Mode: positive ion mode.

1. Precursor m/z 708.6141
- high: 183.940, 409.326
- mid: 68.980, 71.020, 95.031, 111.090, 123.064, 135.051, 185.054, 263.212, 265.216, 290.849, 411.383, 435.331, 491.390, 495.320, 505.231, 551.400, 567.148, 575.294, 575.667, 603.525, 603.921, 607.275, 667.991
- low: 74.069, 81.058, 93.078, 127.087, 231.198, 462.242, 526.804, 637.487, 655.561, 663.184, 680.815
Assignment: Best ion formula, uncertain: C43H82NO6+. Some main peaks are unassigned, so the spectrum may be mixed. Eluted at 33.8 min.

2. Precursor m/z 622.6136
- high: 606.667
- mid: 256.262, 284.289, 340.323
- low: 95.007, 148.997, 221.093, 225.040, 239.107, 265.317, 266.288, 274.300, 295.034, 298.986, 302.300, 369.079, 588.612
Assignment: Best ion formula, uncertain: C40H80NO3+. Some main peaks are unassigned, so the spectrum may be mixed. Eluted at 33.8 min.

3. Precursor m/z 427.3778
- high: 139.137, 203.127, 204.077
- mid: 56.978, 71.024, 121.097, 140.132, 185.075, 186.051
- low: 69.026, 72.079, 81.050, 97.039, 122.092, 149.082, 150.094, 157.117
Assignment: Ion C26H51O4+, likely [M+H]+ of C26H50O4; structure open. Eluted at 33.8 min.

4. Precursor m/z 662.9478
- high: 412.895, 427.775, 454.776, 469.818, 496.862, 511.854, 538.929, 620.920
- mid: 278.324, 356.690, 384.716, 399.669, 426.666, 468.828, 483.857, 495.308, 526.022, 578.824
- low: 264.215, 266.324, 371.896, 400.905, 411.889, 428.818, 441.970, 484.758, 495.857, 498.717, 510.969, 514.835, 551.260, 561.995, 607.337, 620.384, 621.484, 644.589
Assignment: Reads as inorganic or metal-containing ion. (p = 0.65). Eluted at 33.8 min.

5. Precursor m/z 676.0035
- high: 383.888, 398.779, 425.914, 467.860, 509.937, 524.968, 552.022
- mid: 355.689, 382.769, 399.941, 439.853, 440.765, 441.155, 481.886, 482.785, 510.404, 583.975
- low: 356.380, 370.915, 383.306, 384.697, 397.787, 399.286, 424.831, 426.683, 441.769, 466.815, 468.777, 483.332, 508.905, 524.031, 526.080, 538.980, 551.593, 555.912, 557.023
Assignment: Reads as inorganic or metal-containing ion. (p = 0.65). Eluted at 33.8 min.

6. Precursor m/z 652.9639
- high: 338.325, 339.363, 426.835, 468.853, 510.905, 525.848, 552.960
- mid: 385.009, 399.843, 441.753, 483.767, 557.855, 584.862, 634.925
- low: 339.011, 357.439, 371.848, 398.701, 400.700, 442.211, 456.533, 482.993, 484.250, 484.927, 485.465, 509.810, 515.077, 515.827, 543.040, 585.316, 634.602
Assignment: Reads as inorganic or metal-containing ion. (p = 0.65). Eluted at 33.8 min.

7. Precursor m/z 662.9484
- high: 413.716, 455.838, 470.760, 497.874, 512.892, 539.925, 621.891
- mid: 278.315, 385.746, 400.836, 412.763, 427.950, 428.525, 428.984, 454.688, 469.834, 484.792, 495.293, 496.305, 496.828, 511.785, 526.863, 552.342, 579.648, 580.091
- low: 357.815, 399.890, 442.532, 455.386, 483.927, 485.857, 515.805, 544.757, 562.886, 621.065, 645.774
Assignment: Reads as inorganic or metal-containing ion. (p = 0.65). Eluted at 33.8 min.

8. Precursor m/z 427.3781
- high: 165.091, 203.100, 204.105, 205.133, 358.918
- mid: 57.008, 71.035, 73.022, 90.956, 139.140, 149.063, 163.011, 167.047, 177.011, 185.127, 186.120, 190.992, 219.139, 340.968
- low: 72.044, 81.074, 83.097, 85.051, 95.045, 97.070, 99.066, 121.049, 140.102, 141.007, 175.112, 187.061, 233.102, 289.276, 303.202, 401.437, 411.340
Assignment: Best ion formula, uncertain: C26H51O4+. Some main peaks are unassigned, so the spectrum may be mixed. Eluted at 33.8 min.

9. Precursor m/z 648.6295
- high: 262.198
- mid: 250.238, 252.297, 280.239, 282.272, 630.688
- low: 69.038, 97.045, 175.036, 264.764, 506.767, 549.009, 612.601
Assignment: Best ion formula, uncertain: C42H82NO3+. This scan alone may not settle the call. Some main peaks are unassigned, so the spectrum may be mixed. Eluted at 33.8 min.

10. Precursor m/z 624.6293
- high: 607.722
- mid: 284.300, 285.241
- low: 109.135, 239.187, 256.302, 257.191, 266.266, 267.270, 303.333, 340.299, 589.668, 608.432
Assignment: Ion formula C40H82NO3+; adduct and structure open. This scan alone may not settle the call. Some main peaks are unassigned, so the spectrum may be mixed. Eluted at 33.8 min.

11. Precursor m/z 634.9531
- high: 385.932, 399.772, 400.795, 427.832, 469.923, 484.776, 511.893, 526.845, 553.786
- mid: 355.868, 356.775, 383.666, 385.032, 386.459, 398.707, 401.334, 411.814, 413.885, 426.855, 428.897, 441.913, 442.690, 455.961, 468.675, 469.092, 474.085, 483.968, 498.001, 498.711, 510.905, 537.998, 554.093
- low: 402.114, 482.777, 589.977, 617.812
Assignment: Reads as inorganic or metal-containing ion. (p = 0.65). Eluted at 33.8 min.

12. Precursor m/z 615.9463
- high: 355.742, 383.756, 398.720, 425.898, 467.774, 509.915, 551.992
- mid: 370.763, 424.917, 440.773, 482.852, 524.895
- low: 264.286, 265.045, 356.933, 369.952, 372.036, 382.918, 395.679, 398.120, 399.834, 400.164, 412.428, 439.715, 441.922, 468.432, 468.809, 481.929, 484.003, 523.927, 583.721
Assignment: Reads as inorganic or metal-containing ion. (p = 0.65). Eluted at 33.8 min.

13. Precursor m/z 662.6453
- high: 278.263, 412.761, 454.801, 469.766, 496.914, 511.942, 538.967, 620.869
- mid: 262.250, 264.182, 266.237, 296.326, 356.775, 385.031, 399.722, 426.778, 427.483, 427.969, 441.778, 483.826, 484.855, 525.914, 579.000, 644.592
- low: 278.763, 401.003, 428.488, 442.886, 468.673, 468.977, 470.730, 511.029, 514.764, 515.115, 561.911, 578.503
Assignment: Reads as inorganic or metal-containing ion. (p = 0.65). Eluted at 33.8 min.

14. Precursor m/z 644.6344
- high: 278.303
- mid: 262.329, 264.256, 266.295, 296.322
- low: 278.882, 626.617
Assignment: Ion formula C43H82NO2+; adduct and structure open. This scan alone may not settle the call. Some main peaks are unassigned, so the spectrum may be mixed. Eluted at 33.8 min.

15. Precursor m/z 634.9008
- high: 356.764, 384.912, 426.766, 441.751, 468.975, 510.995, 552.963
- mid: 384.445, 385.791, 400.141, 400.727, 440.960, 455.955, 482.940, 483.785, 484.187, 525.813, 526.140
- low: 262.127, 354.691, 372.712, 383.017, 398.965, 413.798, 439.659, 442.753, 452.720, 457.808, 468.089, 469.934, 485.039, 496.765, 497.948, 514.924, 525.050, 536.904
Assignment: Reads as inorganic or metal-containing ion. (p = 0.65). Eluted at 33.8 min.

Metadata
Source: Homo sapiens
Instrument: Orbitrap Eclipse
Sample: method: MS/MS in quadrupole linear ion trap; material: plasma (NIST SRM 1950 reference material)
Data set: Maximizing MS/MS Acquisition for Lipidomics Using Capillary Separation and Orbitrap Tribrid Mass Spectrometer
Keywords: lipidomics, nanoLC, tribrid instrument
